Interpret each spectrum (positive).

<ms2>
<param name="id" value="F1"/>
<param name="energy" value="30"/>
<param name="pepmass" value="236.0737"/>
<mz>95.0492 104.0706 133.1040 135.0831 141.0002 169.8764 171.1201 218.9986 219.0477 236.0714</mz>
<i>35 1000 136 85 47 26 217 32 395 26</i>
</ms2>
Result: Best ion formula, uncertain: C12H14NO2S+. The call may need more than this one scan. (p = 0.84). Observed at 530 s.
Annotated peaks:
  236.0714 precursor
  219.0477 C12H11O2S+ (loss of NH3)
  141.0002 C6H5O2S+ (loss of C6H9N)

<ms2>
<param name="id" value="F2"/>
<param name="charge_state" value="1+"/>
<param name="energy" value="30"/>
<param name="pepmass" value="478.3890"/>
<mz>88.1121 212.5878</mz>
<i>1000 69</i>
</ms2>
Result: Best ion formula, uncertain: C29H52NO4+. (p = 0.81). Observed at 531 s.
Annotated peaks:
  88.1121 C5H14N+

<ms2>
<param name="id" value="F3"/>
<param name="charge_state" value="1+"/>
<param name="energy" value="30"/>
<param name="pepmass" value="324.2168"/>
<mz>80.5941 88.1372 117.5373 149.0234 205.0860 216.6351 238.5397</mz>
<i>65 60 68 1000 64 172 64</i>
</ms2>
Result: Likely formula C18H26O4 ([M+NH4]+, ion C18H30NO4+). Class: Benzene and substituted derivatives. (p = 0.98). Observed at 532 s.
Annotated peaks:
  149.0234 C8H5O3+ (loss of C10H25NO)
Candidates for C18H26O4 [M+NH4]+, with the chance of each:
  1-O-butyl 2-O-hexyl benzene-1,2-dicarboxylate, CCCCCCOC(=O)c1ccccc1C(=O)OCCCC, p=0.18
  something else, p=0.82

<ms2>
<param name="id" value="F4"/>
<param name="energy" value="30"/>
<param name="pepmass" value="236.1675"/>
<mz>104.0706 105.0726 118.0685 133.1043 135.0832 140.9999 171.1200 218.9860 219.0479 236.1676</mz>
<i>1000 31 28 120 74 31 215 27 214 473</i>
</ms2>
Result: Low-mass fragments fit 104.0706 C4H10NO2+. Candidate ion formulas, none certain: C11H26NO2S+ 0.45. Observed at 532 s.

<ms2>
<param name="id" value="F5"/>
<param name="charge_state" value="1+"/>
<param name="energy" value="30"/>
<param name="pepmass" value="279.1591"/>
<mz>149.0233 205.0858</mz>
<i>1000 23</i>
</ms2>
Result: [M+H]+ of C16H22O4; a weak lead is Dibutyl phthalate, CCCCOC(=O)c1ccccc1C(=O)OCCCC or something close to it. Class: Benzene and substituted derivatives. (p = 0.57). Observed at 533 s.
Annotated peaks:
  149.0233 C8H5O3+ (loss of C8H18O)
Candidates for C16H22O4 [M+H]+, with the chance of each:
  Dibutyl phthalate, CCCCOC(=O)c1ccccc1C(=O)OCCCC, p=0.44
  Diisobutyl phthalate, CC(C)COC(=O)c1ccccc1C(=O)OCC(C)C, p=0.05
  Octyl hydrogen phthalate, CCCCCCCCOC(=O)c1ccccc1C(=O)O, p=0.04
  something else, p=0.47

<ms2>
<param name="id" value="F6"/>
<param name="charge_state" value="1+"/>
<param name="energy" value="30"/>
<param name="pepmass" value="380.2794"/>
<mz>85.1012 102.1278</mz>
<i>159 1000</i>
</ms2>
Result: Composition C22H38NO4+; not identified further. (p = 0.92). Observed at 534 s.
Annotated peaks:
  102.1278 C6H16N+
  85.1012 C6H13+

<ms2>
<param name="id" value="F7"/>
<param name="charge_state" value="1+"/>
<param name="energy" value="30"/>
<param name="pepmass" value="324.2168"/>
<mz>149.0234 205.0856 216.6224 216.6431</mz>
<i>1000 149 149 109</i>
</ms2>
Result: Likely formula C18H26O4 ([M+NH4]+, ion C18H30NO4+). Class: Benzene and substituted derivatives. (p = 0.98). Observed at 534 s.
Annotated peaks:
  149.0234 C8H5O3+ (loss of C10H25NO)
Candidates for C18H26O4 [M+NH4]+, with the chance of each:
  1-O-butyl 2-O-hexyl benzene-1,2-dicarboxylate, CCCCCCOC(=O)c1ccccc1C(=O)OCCCC, p=0.18
  something else, p=0.82

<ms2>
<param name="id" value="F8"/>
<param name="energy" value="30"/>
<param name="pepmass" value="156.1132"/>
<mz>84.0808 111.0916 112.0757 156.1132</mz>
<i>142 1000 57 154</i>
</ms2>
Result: Likely formula C7H13N3O ([M+H]+, ion C7H14N3O+). Class: Carboxylic acids and derivatives. (p = 0.71). Observed at 535 s.
Annotated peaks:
  156.1132 precursor
  112.0757 C6H10NO+ (loss of CH4N2)
  111.0916 C6H11N2+ (loss of CH3NO)
  84.0808 C5H10N+ (loss of C2H4N2O)

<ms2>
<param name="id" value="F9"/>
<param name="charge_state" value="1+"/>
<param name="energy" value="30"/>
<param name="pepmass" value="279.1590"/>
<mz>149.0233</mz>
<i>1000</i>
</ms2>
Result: [M+H]+ of C16H22O4; a weak lead is Dibutyl phthalate, CCCCOC(=O)c1ccccc1C(=O)OCCCC or something close to it. (p = 0.57). Observed at 536 s.
Annotated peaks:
  149.0233 C8H5O3+ (loss of C8H18O)
Candidates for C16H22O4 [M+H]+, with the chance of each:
  Dibutyl phthalate, CCCCOC(=O)c1ccccc1C(=O)OCCCC, p=0.44
  Diisobutyl phthalate, CC(C)COC(=O)c1ccccc1C(=O)OCC(C)C, p=0.05
  Octyl hydrogen phthalate, CCCCCCCCOC(=O)c1ccccc1C(=O)O, p=0.05
  something else, p=0.46

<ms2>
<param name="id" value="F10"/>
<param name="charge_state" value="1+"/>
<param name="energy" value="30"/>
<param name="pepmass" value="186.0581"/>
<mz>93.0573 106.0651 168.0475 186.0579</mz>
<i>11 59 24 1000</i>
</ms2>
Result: Best ion formula, uncertain: C8H12NO2S+. The call may need more than this one scan. (p = 0.82). Observed at 536 s.
Annotated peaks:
  186.0579 precursor
  168.0475 C8H10NOS+ (loss of H2O)
  106.0651 C7H8N+ (loss of CH4O2S)
  93.0573 C6H7N+•

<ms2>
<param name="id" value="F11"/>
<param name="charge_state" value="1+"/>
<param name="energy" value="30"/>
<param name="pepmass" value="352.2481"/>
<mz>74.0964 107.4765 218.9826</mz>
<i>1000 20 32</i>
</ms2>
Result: Best ion formula, uncertain: C20H34NO4+. A better scan would help confirm this. (p = 0.90). Observed at 537 s.
Annotated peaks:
  74.0964 C4H12N+

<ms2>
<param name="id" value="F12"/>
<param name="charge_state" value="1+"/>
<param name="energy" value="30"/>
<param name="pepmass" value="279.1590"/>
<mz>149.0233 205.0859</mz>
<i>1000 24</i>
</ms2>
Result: [M+H]+ of C16H22O4; a weak lead is Dibutyl phthalate, CCCCOC(=O)c1ccccc1C(=O)OCCCC or something close to it. Class: Benzene and substituted derivatives. (p = 0.57). Observed at 538 s.
Annotated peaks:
  149.0233 C8H5O3+ (loss of C8H18O)
Candidates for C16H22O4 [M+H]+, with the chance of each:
  Dibutyl phthalate, CCCCOC(=O)c1ccccc1C(=O)OCCCC, p=0.44
  Diisobutyl phthalate, CC(C)COC(=O)c1ccccc1C(=O)OCC(C)C, p=0.05
  Octyl hydrogen phthalate, CCCCCCCCOC(=O)c1ccccc1C(=O)O, p=0.05
  something else, p=0.46

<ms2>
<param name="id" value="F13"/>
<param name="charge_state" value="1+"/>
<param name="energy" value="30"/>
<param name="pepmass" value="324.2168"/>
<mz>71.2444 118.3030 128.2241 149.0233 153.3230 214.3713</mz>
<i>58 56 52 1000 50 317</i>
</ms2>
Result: Composition C18H30NO4+; not identified further. Class: Benzene and substituted derivatives. A better scan would help confirm this. (p = 0.98). Observed at 540 s.
Annotated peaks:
  149.0233 C8H5O3+ (loss of C10H25NO)

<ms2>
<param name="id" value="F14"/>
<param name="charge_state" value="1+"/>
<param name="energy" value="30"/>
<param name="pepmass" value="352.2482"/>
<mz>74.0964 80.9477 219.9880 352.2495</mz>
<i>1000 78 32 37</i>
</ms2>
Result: Best ion formula, uncertain: C20H34NO4+. (p = 0.57). Observed at 542 s.
Annotated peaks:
  352.2495 precursor
  74.0964 C4H12N+

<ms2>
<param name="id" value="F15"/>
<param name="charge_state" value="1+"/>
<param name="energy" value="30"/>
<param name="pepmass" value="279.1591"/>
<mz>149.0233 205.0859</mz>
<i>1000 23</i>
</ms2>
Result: [M+H]+ of C16H22O4; a weak lead is Dibutyl phthalate, CCCCOC(=O)c1ccccc1C(=O)OCCCC or something close to it. Class: Benzene and substituted derivatives. (p = 0.57). Observed at 543 s.
Annotated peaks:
  149.0233 C8H5O3+ (loss of C8H18O)
Candidates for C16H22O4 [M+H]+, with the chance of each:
  Dibutyl phthalate, CCCCOC(=O)c1ccccc1C(=O)OCCCC, p=0.44
  Diisobutyl phthalate, CC(C)COC(=O)c1ccccc1C(=O)OCC(C)C, p=0.06
  Octyl hydrogen phthalate, CCCCCCCCOC(=O)c1ccccc1C(=O)O, p=0.05
  something else, p=0.45

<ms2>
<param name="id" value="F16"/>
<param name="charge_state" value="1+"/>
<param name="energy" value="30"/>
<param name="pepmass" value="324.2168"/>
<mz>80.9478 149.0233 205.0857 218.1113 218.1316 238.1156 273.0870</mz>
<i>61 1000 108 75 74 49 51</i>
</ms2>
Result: Likely formula C18H26O4 ([M+NH4]+, ion C18H30NO4+). Class: Benzene and substituted derivatives. (p = 0.96). Observed at 545 s.
Annotated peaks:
  149.0233 C8H5O3+ (loss of C10H25NO)
Candidates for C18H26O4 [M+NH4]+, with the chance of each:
  1-O-butyl 2-O-hexyl benzene-1,2-dicarboxylate, CCCCCCOC(=O)c1ccccc1C(=O)OCCCC, p=0.12
  something else, p=0.88

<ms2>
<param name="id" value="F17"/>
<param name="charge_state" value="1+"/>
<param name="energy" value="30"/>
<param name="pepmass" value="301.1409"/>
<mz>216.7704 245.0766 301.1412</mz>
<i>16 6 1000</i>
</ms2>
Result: Composition C16H22NaO4+; not identified further. A better scan would help confirm this. Observed at 548 s.

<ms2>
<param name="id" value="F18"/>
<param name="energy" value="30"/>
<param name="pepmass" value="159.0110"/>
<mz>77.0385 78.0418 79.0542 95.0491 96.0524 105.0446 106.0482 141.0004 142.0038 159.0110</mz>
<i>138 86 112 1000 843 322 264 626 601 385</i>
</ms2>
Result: [M+H]+ of C6H6O3S: Benzenesulfonic acid, O=S(=O)(O)c1ccccc1. Observed at 550 s.

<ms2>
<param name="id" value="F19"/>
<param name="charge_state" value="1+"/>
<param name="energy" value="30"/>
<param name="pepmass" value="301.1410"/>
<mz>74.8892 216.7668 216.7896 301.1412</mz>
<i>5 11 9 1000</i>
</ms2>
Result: Composition C16H22NaO4+; not identified further. A better scan would help confirm this. Observed at 550 s.

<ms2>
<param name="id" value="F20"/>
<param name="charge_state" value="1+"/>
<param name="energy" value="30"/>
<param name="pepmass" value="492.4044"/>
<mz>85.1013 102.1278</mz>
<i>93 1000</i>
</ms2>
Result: Best ion formula, uncertain: C30H54NO4+. (p = 0.72). Observed at 553 s.
Annotated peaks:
  102.1278 C6H16N+
  85.1013 C6H13+

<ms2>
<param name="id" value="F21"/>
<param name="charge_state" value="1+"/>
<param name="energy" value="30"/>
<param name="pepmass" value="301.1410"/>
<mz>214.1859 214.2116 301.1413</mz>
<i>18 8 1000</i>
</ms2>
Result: Composition C16H22NaO4+; not identified further. This ion alone may not settle the call. Observed at 553 s.

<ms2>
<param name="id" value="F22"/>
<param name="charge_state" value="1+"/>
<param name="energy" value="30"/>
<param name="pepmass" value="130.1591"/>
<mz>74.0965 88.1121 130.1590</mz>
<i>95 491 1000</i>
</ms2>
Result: Composition C8H20N+; not identified further. Class: Organonitrogen compounds. (p = 1.00). Observed at 554 s.
Annotated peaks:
  130.1590 precursor
  88.1121 C5H14N+ (loss of C3H6)
  74.0965 C4H12N+ (loss of C4H8)

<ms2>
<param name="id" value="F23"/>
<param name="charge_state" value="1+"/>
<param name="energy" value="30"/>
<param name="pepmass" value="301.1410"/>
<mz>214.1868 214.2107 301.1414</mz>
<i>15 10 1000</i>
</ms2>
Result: Composition C16H22NaO4+; not identified further. This ion alone may not settle the call. Observed at 556 s.

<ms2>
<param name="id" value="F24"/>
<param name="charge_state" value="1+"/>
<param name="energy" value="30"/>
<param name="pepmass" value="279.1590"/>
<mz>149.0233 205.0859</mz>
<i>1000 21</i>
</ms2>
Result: [M+H]+ of C16H22O4; a weak lead is Dibutyl phthalate, CCCCOC(=O)c1ccccc1C(=O)OCCCC or something close to it. Class: Benzene and substituted derivatives. (p = 0.57). Observed at 557 s.
Annotated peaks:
  149.0233 C8H5O3+ (loss of C8H18O)
Candidates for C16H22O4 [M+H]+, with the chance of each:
  Dibutyl phthalate, CCCCOC(=O)c1ccccc1C(=O)OCCCC, p=0.44
  Diisobutyl phthalate, CC(C)COC(=O)c1ccccc1C(=O)OCC(C)C, p=0.06
  Octyl hydrogen phthalate, CCCCCCCCOC(=O)c1ccccc1C(=O)O, p=0.05
  something else, p=0.45

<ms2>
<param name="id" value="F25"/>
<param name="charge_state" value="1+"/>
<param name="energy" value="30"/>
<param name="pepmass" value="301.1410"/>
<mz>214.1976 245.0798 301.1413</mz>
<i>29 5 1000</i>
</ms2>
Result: Composition C16H22NaO4+; not identified further. This ion alone may not settle the call. Observed at 558 s.

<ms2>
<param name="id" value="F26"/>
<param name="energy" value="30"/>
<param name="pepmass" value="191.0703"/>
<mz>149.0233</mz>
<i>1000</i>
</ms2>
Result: Composition C11H11O3+; not identified further. (p = 0.99). Observed at 561 s.
Annotated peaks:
  149.0233 C8H5O3+ (loss of C3H6)
Candidates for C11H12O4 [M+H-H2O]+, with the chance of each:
  2-propoxycarbonylbenzoic acid, CCCOC(=O)c1ccccc1C(=O)O, p=0.40
  something else, p=0.60

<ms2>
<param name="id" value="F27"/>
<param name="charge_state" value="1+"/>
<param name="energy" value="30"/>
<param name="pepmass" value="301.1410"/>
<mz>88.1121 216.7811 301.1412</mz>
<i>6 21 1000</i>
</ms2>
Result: Composition C16H22NaO4+; not identified further. This ion alone may not settle the call. Observed at 561 s.

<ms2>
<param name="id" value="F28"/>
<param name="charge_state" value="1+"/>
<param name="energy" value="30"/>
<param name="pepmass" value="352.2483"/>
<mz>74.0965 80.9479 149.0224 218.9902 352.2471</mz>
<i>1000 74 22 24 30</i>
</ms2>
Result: Best ion formula, uncertain: C20H34NO4+. A better scan would help confirm this. (p = 0.90). Observed at 563 s.
Annotated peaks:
  352.2471 precursor
  74.0965 C4H12N+

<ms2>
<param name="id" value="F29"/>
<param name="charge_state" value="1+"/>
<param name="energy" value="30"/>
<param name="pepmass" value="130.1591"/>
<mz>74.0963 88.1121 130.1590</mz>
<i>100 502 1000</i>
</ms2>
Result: Composition C8H20N+; not identified further. Class: Organonitrogen compounds. (p = 1.00). Observed at 564 s.
Annotated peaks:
  130.1590 precursor
  88.1121 C5H14N+ (loss of C3H6)
  74.0963 C4H12N+ (loss of C4H8)

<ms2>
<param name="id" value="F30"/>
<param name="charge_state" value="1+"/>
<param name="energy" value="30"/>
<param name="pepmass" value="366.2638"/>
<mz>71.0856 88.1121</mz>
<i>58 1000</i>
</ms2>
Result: Best ion formula, uncertain: C21H36NO4+. (p = 0.90). Observed at 566 s.
Annotated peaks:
  88.1121 C5H14N+
  71.0856 C5H11+

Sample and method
Sample origin: Homo sapiens
Acquired on: Thermo Q Exactive HF hybrid Orbitrap
Sample metadata: mass range: lowmz; material: iPSC-derived cardiomyocytes; method: reversed phase C18, positive mode; treatment: fatty acid supplementation; genotype: wild type; time: 12 days
Title: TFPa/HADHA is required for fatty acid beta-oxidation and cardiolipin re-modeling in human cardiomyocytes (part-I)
